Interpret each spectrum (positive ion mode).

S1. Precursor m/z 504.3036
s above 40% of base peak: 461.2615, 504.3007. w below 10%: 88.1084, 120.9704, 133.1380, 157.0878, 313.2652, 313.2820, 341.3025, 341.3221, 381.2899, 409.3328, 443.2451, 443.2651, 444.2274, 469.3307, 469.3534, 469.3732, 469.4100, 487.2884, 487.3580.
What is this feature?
No confident formula. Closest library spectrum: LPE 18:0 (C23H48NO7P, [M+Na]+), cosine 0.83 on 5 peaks; too weak to name it. Retention 2.5 min.

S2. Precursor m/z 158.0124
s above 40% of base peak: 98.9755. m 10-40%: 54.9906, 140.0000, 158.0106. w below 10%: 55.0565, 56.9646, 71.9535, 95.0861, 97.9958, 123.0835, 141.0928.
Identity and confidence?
Reads as inorganic or metal-containing ion. Retention 2.6 min.

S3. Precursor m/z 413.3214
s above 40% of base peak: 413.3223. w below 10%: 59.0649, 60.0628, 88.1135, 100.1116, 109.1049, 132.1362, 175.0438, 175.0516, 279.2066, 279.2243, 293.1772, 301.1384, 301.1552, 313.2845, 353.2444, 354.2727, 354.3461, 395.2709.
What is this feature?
Tentative composition C22H46NaO5+. This ion alone may not settle the call. Retention 2.7 min.

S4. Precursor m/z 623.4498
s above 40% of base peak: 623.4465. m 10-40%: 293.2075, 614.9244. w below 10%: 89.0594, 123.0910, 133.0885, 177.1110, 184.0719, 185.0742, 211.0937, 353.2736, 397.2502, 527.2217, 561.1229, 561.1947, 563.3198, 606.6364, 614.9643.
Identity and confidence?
Small ions: 123.0910 C7H11N2+, 89.0594 C4H9O2+. Commonly read as 89.0594 (polyethylene glycol unit), though other structures fit. No confident formula. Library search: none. Retention 2.7 min.

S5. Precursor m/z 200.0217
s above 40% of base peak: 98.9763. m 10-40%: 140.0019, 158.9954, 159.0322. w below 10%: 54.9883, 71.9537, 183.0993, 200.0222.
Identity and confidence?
Likely calcium adduct ion: CaC6H10NO4+. Retention 2.7 min.

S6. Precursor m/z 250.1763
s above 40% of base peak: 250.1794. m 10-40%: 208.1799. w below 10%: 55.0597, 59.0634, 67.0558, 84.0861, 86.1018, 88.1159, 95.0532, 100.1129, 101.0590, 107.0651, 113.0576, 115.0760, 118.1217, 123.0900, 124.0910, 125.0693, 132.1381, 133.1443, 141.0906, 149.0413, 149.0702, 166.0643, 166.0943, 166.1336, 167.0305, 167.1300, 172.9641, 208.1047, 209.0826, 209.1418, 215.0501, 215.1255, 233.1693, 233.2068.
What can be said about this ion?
Small ions: 133.1443 C5H17N4+, 132.1381 C7H18NO+, 118.1217 C6H16NO+, 115.0760 C6H11O2+, 100.1129 C6H14N+. No confident formula. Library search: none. Retention 2.7 min.

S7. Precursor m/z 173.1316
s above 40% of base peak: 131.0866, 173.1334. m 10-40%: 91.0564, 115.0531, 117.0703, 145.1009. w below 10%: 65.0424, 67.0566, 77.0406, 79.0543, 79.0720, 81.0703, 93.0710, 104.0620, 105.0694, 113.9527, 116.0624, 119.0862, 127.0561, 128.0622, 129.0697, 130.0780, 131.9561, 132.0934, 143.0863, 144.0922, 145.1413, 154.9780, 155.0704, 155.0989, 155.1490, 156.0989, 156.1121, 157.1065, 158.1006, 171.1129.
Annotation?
Ion formula C13H17+; adduct and structure open. Retention 2.9 min.

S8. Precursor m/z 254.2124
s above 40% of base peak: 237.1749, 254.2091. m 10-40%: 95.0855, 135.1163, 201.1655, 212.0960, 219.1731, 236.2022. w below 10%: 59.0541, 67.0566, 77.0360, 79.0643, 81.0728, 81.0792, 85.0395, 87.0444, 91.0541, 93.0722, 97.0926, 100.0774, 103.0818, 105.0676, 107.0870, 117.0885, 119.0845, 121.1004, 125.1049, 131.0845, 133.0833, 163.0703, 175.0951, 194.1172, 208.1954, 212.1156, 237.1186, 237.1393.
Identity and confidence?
Neutral losses: H2O to 236.2022. Small ions: 135.1163 C10H15+, 121.1004 C9H13+, 95.0855 C7H11+, 87.0444 C4H7O2+. No confident formula. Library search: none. Retention 3.2 min.

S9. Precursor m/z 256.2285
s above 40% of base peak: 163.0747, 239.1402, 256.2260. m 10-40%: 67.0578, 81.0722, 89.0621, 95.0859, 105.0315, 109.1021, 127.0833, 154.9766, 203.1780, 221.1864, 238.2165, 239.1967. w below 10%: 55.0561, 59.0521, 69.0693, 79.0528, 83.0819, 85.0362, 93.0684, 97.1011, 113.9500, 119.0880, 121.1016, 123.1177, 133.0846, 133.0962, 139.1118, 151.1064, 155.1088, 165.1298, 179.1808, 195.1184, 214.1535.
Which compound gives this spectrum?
Small ions: 97.1011 C7H13+, 95.0859 C7H11+, 69.0693 C5H9+. No confident formula. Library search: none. Retention 3.2 min.

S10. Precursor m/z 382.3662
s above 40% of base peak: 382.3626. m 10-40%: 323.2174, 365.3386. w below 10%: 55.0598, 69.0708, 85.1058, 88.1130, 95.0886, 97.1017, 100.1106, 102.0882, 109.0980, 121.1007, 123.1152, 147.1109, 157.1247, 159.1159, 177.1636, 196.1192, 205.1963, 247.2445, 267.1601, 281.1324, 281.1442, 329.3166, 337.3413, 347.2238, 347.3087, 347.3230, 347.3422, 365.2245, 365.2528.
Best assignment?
Small ions: 159.1159 C12H15+, 121.1007 C9H13+, 88.1130 C5H14N+. No confident formula. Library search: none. Retention 3.2 min.

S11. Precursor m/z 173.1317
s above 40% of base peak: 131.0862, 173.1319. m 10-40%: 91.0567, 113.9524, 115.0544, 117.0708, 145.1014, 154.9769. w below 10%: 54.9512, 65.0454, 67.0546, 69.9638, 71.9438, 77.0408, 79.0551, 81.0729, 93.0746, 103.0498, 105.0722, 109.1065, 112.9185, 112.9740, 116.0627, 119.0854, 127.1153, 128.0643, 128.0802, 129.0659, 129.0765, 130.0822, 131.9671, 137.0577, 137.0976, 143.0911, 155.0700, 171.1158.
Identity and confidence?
Tentative composition C13H17+. A better scan would help confirm this. Retention 3.3 min.
Annotated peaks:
  67.0546 = C5H7+
  79.0551 = C6H7+ (loss of C7H10)
  115.0544 = C9H7+ (loss of C4H10)
  119.0854 = C9H11+ (loss of C4H6)
  131.0862 = C10H11+ (loss of C3H6)
  145.1014 = C11H13+ (loss of C2H4)
  173.1319 = C13H17+ (precursor)

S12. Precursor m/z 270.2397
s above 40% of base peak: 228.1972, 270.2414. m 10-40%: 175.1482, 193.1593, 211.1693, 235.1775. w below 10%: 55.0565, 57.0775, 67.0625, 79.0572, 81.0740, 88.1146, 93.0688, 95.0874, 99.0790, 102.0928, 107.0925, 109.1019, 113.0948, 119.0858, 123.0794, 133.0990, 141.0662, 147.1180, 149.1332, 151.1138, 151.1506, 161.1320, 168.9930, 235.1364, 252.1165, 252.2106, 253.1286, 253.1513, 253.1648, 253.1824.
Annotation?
Tentative composition C16H32NO2+. A better scan would help confirm this. Retention 3.3 min.

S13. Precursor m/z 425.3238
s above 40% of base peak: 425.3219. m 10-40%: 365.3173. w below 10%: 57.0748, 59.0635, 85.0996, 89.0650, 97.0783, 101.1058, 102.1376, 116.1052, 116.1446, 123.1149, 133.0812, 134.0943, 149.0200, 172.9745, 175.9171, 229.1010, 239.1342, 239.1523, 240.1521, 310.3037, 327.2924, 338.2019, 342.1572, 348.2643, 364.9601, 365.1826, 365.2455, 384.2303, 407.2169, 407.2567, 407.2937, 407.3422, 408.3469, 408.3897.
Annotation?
Tentative composition C23H46NaO5+. This ion alone may not settle the call. Retention 3.5 min.

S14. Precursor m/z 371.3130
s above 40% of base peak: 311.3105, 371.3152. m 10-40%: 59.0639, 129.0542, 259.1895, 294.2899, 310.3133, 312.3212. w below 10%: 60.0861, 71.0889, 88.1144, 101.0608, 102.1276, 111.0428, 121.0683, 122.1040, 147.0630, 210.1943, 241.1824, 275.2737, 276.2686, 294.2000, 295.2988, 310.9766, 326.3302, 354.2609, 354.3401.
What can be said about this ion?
Tentative composition C22H43O4+. The call may need more than this one scan. Retention 3.5 min.

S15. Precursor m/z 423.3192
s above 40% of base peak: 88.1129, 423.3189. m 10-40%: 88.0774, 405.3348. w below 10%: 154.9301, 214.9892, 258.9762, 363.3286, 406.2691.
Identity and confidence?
Small ions: 88.1129 C5H14N+. Tentative formulas, best first: C24H43N2O4+, score 0.19. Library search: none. Retention 3.7 min.

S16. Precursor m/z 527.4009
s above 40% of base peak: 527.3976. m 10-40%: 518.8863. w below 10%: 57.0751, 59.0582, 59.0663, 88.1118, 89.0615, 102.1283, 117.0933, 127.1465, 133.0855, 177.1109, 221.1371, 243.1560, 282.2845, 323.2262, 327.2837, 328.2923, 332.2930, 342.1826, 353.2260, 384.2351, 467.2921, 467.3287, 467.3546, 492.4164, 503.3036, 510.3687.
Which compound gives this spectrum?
Small ions: 102.1283 C6H16N+, 88.1118 C5H14N+. No confident formula. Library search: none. Retention 3.7 min.

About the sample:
Source: Homo sapiens
Study design: Glioblastoma stem-like cells (GSC 8-11) were transduced with lentiviral shRNA against ACADM (two hairpins) or a scrambled control to see how lipid levels change when ACADM is knocked down. Each sample was split into four replicates for lipidomics.
Sample metadata: strain: GSC 8-11; genotype: ACADM knockdown (shACADM4); material: cultured cells
Dataset: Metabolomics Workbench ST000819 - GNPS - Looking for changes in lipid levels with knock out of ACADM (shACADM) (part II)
Tags: Metabolomics Workbench, ST000819, MS analysis
